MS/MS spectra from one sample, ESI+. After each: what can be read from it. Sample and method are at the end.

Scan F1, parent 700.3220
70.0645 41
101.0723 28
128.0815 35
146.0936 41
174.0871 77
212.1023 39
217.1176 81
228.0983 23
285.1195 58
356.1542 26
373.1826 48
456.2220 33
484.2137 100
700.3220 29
Low-mass fragments fit 174.0871 C6H12N3O3+, 128.0815 C5H10N3O+, 70.0645 C4H8N+. Formula candidates: C39H46N3O9+ 0.26. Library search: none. Elutes at 232 s.

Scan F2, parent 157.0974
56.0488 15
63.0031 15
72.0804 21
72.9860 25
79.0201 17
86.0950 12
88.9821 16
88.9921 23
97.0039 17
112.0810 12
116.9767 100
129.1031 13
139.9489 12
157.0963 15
Best ion formula, uncertain: C7H13N2O2+. Much of the strong signal is not assigned to this ion. Elutes at 232 s.

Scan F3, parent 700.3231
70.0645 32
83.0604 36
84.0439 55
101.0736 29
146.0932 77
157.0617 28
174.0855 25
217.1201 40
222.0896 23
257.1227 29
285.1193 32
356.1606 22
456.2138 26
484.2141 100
Low-mass fragments fit 84.0439 C4H6NO+, 83.0604 C4H7N2+, 70.0645 C4H8N+. Formula candidates: C36H46F3N5O4P+ 0.26. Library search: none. Elutes at 232 s.

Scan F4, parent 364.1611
70.0650 30 C4H8N+
84.0436 7 C4H6NO+
103.0547 9 C8H7+
110.0719 13 C5H8N3+
120.0808 100 C8H10N+
121.0854 13
153.1021 6 C8H13N2O+
156.0778 12 C6H10N3O2+
166.0866 49 C9H12NO2+
181.0972 13 C9H13N2O2+
199.1077 21 C9H15N2O3+
Ion C16H22N5O5+, likely [M+H]+ of C16H21N5O5; structure open. This scan alone may not settle the call. Confidence 0.77. Elutes at 232 s.
Structure candidates for C16H21N5O5 [M+H]+, most likely first: O=C1CCC(C(=O)N2CCCC2C(=O)NC(Cc2cnc[nH]2)C(=O)O)N1 (in silico) 0.08; C=C(NC(C)=O)C(=O)N1CCCC1C(=O)NC(Cc1cnc[nH]1)C(=O)O (in silico) 0.04; something else 0.88

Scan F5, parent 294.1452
56.0488 16 C3H6N+
70.0660 10 C4H8N+
84.0440 44 C4H6NO+
91.0531 8
103.0548 46 C8H7+
104.0577 11
120.0805 100 C8H10N+
121.0850 8
130.0498 14 C5H8NO3+
135.0286 10
137.0730 8
147.0763 28 C5H11N2O3+
152.0566 9
165.1011 17
[M+H]+ of C14H19N3O4; a weak lead is Phe-Gln, NC(=O)CCC(NC(=O)C(N)Cc1ccccc1)C(=O)O or something close to it. Likely class: Carboxylic acids and derivatives. Confidence 0.67. Elutes at 233 s.
Structure candidates for C14H19N3O4 [M+H]+, most likely first: Phe-Gln, NC(=O)CCC(NC(=O)C(N)Cc1ccccc1)C(=O)O 0.67; something else 0.33

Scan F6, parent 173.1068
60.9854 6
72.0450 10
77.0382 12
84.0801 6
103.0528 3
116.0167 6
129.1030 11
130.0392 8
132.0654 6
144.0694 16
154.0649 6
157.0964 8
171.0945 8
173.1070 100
Best ion formula, uncertain: C11H13N2+. This scan alone may not settle the call. Elutes at 233 s.

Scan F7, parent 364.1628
70.0647 25 C4H8N+
84.0446 5 C4H6NO+
93.0445 4 C5H5N2+
103.0555 17
110.0719 21 C5H8N3+
120.0808 100 C8H10N+
121.0846 8
149.0581 7
156.0770 20 C6H10N3O2+
166.0866 61 C9H12NO2+
181.0979 10 C9H13N2O2+
199.1073 23 C9H15N2O3+
235.1169 5
364.1639 4 precursor
Ion C16H22N5O5+, likely [M+H]+ of C16H21N5O5; structure open. This scan alone may not settle the call. Confidence 0.75. Elutes at 233 s.
Structure candidates for C16H21N5O5 [M+H]+, most likely first: O=C1CCC(C(=O)N2CCCC2C(=O)NC(Cc2cnc[nH]2)C(=O)O)N1 (in silico) 0.08; C=C(NC(C)=O)C(=O)N1CCCC1C(=O)NC(Cc1cnc[nH]1)C(=O)O (in silico) 0.04; something else 0.88

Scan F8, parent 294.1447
84.0452 18 C4H6NO+
91.0545 8 C7H7+
102.0555 13 C4H8NO2+
103.0539 24 C8H7+
112.0507 8 C4H6N3O+
116.0724 7
120.0810 100 C8H10N+
130.0506 29 C5H8NO3+
130.0861 7 C6H12NO2+
147.0759 38 C5H11N2O3+
154.0512 8
165.1026 15 C9H13N2O+
215.1357 8
231.1581 10
[M+H]+ of C14H19N3O4; a weak lead is Phe-Gln, NC(=O)CCC(NC(=O)C(N)Cc1ccccc1)C(=O)O or something close to it. Likely class: Carboxylic acids and derivatives. Confidence 0.67. Elutes at 234 s.
Structure candidates for C14H19N3O4 [M+H]+, most likely first: Phe-Gln, NC(=O)CCC(NC(=O)C(N)Cc1ccccc1)C(=O)O 0.67; something else 0.33

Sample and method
Organism: Pseudomonas aeruginosa
MS platform: timsTOF Pro
Extract: methanol
Strain: isolate ZG8510487
Time: grown to OD600 about 2
Material: bacterial cell pellet
Method: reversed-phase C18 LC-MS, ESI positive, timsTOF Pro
Medium: LB medium
Data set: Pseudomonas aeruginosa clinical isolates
